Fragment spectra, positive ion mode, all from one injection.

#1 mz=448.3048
81.0701:28[C6H9+] 95.0855:28[C7H11+] 107.0855:23[C8H11+] 119.0858:21[C9H11+] 133.0649:100[C9H9O+] 134.0685:37 145.1014:26[C11H13+] 147.1171:23[C11H15+] 159.1169:25[C12H15+] 335.2367:38[C24H31O+ (loss of C2H11NO4)] 353.2474:57[C24H33O2+ (loss of C2H9NO3)] 354.2512:22 355.2687:22 371.2573:33[C24H35O3+ (loss of C2H7NO2)]
Call: Likely formula C26H38O5 ([M+NH4]+, ion C26H42NO5+). (p = 0.77). Retention time: 256 s.
Possible structures for C26H38O5 [M+NH4]+ (probability): 23% CC(=O)OC1CCC2(C)C(C1)C(C)CC1C2CCC2(C)C(C3=CC(=O)OC3)CCC12O; 5% Edogestrone, CC(=O)OC1(C(C)=O)CCC2C3CC(C)=C4CC5(CCC4(C)C3CCC21C)OCCO5; 72% not listed

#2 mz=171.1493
55.0547:7[C4H7+ (loss of C5H12N2O)] 69.0702:7[C5H9+ (loss of C4H10N2O)] 72.0446:64[C3H6NO+ (loss of C6H13N)] 83.0856:17[C6H11+ (loss of C3H8N2O)] 86.0972:4[C5H12N+ (loss of C4H7NO)] 89.0710:85[C3H9N2O+ (loss of C6H10)] 90.0752:5 109.1019:2 122.0193:11 130.9681:5 132.0047:2 148.9774:11 150.0143:18 171.1492:100[precursor]
Call: [M+H]+ of C9H18N2O; best candidate, uncertain: 3-Cyclohexyl-1,1-dimethylurea, CN(C)C(=O)NC1CCCCC1. Likely class: Organic carbonic acids and derivatives. (p = 0.62). Retention time: 255 s.
Possible structures for C9H18N2O [M+H]+ (probability): 62% 3-Cyclohexyl-1,1-dimethylurea, CN(C)C(=O)NC1CCCCC1; 38% not listed

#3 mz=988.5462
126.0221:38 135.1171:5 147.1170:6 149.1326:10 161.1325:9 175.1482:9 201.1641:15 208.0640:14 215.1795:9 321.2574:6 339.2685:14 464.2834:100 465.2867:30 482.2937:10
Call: Fragments with one fitting formula: 161.1325 C12H17+, 149.1326 C11H17+, 147.1170 C11H15+, 135.1171 C10H15+. No formula scored well. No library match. Retention time: 250 s.

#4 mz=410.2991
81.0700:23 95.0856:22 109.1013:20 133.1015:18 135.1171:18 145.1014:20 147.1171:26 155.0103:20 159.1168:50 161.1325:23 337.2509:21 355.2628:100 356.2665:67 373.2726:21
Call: [M+H]+ of C24H40O5; probably Muricholic acid, CC(CCC(=O)O)C1CCC2C3C(O)C(O)C4CC(O)CCC4(C)C3CCC12C or a near isomer. Likely class: Steroids and steroid derivatives. What was isolated is the M+1 isotope of that ion. (p = 0.86). Retention time: 255 s.

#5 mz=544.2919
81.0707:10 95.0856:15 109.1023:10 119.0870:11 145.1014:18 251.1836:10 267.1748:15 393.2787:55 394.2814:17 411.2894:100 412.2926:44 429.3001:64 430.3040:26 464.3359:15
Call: Composition C27H46NO8S+; not identified further. Retention time: 254 s.

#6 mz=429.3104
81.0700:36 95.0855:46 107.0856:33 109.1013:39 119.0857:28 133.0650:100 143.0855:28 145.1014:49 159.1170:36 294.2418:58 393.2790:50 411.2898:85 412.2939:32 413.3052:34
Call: Fragments with one fitting formula: 159.1170 C12H15+, 145.1014 C11H13+, 143.0855 C11H11+, 119.0857 C9H11+, 109.1013 C8H13+, 107.0856 C8H11+, 95.0855 C7H11+, 81.0700 C6H9+. No formula scored well. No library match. Retention time: 253 s.

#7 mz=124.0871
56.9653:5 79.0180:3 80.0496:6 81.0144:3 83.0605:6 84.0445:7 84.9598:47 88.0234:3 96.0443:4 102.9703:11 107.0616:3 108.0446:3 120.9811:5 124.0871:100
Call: Best ion formula, uncertain: C6H10N3+. This spectrum alone may not be enough to confirm it. Retention time: 253 s.

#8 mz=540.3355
56.0499:12[C3H6N+] 59.0496:28[C3H7O+] 74.0239:24[C2H4NO2+] 75.0266:17[C3H7S+] 117.0911:9[C6H13O2+] 126.0220:17[C2H8NO3S+] 149.0269:11[C5H9O3S+] 166.0533:100[C5H12NO3S+] 321.2569:10 339.2681:13[C24H35O+] 440.3156:17[C28H42NO3+ (loss of CH8O3S)] 504.3143:29[C29H46NO4S+ (loss of 2 H2O)] 505.3171:13 522.3267:9[C29H48NO5S+ (loss of H2O)]
Call: Best ion formula, uncertain: C29H50NO6S+. (p = 0.54). Retention time: 255 s.

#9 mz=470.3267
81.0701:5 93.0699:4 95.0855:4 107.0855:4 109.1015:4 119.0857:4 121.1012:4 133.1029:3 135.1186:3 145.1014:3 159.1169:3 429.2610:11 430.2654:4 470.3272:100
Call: Composition C29H44NO4+; not identified further. This ion alone may not settle the call. Retention time: 253 s.

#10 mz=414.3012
81.0700:32[C6H9+] 95.0856:23[C7H11+] 105.0698:23[C8H9+] 107.0857:24[C8H11+] 133.1015:23[C10H13+] 145.1013:30[C11H13+] 147.1170:27[C11H15+] 159.1169:53[C12H15+] 161.1325:22[C12H17+] 173.1326:21[C13H17+] 230.1208:59 355.2631:100[C24H35O2+ (loss of C2H5NO)] 356.2664:35 373.2739:21[C24H37O3+ (loss of C2H3N)]
Call: Tentatively Glycoursodeoxycholic acid, CC(CCC(=O)NCC(=O)O)C1CCC2C3C(O)CC4CC(O)CCC4(C)C3CCC12C or a related isomer (C26H43NO5, [M+H-2H2O]+). Likely class: Steroids and steroid derivatives. (p = 0.69). Retention time: 248 s.
Possible structures (probability): 20% Glycoursodeoxycholic acid, CC(CCC(=O)NCC(=O)O)C1CCC2C3C(O)CC4CC(O)CCC4(C)C3CCC12C as [M+H-2H2O]+; 8% Glycohyodeoxycholic acid, CC(CCC(=O)NCC(=O)O)C1CCC2C3CC(O)C4CC(O)CCC4(C)C3CCC12C as [M+H-2H2O]+; 7% CC(CCC(=O)O)C1CCC2C3C(O)CC4CC(OC(=O)CN)CCC4(C)C3CCC12C as [M+H-2H2O]+; 4% CC(CCC(=O)NCC(=O)O)C1CCC2C3CC=C4CC(O)CCC4(C)C3CCC12C as [M+H-H2O]+; 61% not listed

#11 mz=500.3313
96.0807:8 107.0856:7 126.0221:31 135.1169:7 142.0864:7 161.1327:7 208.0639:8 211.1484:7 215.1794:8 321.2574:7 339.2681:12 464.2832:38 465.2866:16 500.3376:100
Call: Fragments with one fitting formula: 161.1327 C12H17+, 135.1169 C10H15+, 107.0856 C8H11+, 96.0807 C6H10N+. No formula scored well. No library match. Retention time: 247 s.

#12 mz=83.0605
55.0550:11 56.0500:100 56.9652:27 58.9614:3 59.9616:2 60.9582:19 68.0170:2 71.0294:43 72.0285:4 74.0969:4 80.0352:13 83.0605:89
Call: Composition C4H7N2+; not identified further. A better scan would help confirm this. Retention time: 249 s.

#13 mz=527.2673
95.0856:14[C7H11+] 104.1071:28 119.0857:16[C9H11+] 143.0857:18[C11H11+] 145.1013:31[C11H13+] 171.1167:14[C13H15+] 184.0739:26[C9H12O4+•] 249.1633:16[C19H21+] 267.1739:20[C19H23O+] 393.2791:73 394.2828:24 411.2898:100 412.2935:28 429.3017:23[C27H41O4+ (loss of H2O4S)]
Call: Likely formula C27H42O8S ([M+H]+, ion C27H43O8S+). Likely class: Steroids and steroid derivatives. (p = 0.75). Retention time: 256 s.

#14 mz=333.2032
81.0700:49[C6H9+] 91.0542:54[C7H7+] 95.0855:54[C7H11+] 107.0858:41[C8H11+] 121.1015:100[C9H13+] 126.0222:48 135.1170:52[C10H15+ (loss of C10H14O4)] 145.1014:60[C11H13+ (loss of C9H16O4)] 269.1888:81[C19H25O+ (loss of CH2O2 + H2O)] 271.2064:46[C19H27O+ (loss of CH2O3)] 287.2000:76[C19H27O2+ (loss of CH2O2)] 289.2159:45[C19H29O2+ (loss of CO2)] 315.1952:54[C20H27O3+ (loss of H2O)] 333.2047:70[precursor]
Call: Likely formula C20H28O4 ([M+H]+, ion C20H29O4+). Likely class: Prenol lipids. (p = 0.81). Retention time: 252 s.

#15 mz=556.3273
95.0856:33[C7H11+] 109.1013:22[C8H13+] 126.0221:25[C2H8NO3S+] 145.1014:26[C11H13+] 159.1169:43[C12H15+] 173.1328:22[C13H17+] 253.1947:26[C19H25+] 267.2102:83[C20H27+] 279.2101:26[C21H27+] 349.2886:27[C26H37+] 377.2838:57[C27H37O+ (loss of C2H13NO6S)] 502.2991:100[C29H44NO4S+ (loss of 3 H2O)] 503.3013:32 520.3109:23[C29H46NO5S+ (loss of 2 H2O)]
Call: Likely formula C29H49NO7S ([M+H]+, ion C29H50NO7S+). Likely class: Steroids and steroid derivatives. (p = 0.86). Retention time: 247 s.

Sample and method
Organism: Mus musculus
MS platform: Q-Exactive
Preparation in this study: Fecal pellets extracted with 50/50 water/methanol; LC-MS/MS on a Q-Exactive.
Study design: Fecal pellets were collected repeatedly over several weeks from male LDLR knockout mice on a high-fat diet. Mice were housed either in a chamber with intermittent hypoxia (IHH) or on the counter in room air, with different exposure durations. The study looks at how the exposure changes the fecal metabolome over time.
Treatment: room air control
Extract: 50/50 water/methanol
Material: feces
Setting: On counter
Time: collection 9
Genotype: LDLR knockout
Cage: 11
Medium: high-fat diet
Latitude and longitude as deposited: 32.84 N, 117.26 W
Dose: 4 weeks
Data set: Mouse Fecal Metabolites
Tags: Mouse, Fecal, Feces
MassIVE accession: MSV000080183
